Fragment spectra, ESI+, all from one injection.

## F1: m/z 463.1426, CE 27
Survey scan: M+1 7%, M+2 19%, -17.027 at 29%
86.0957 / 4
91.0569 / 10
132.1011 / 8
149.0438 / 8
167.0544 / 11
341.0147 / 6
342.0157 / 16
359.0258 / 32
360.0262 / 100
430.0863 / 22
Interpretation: Likely siloxane background ion. This scan alone may not settle the call. Retention time: 49 s.

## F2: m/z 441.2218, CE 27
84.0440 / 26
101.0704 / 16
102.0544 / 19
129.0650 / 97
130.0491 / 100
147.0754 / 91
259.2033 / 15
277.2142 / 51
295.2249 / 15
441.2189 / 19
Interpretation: Ion formula probably C21H33N2O8+. The call may need more than this one scan. The spectrum may be mixed. Retention time: 51 s.
Fragment ions: 84.0440: C4H6NO+; 101.0704: C4H9N2O+; 102.0544: C4H8NO2+; 129.0650: C5H9N2O2+; 130.0491: C5H8NO3+; 147.0754: C5H11N2O3+; 259.2033: C18H27O+; 277.2142: C18H29O2+; 295.2249: C18H31O3+; 441.2189: C21H33N2O8+ (precursor)

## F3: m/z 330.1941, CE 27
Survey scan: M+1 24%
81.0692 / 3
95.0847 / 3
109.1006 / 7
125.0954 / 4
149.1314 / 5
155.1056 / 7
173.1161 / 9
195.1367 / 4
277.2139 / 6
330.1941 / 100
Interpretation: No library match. Formula: undetermined. Low-mass fragments fit 149.1314 C11H17+, 109.1006 C8H13+, 95.0847 C7H11+, 81.0692 C6H9+. Retention time: 49 s.

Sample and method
Species: Helicoverpa armigera
Instrument: Thermo Fusion Tribrid Orbitrap
Run details: treatment: artificial diet with rCanPI-7 protease inhibitor; medium: artificial diet; material: whole larvae; method: positive mode; time: early response (0.5-6 h); chromatography: Reversed phase; ACQUITY UPLC HSS T3 (100 x 2.1mm,1.8um)
Study: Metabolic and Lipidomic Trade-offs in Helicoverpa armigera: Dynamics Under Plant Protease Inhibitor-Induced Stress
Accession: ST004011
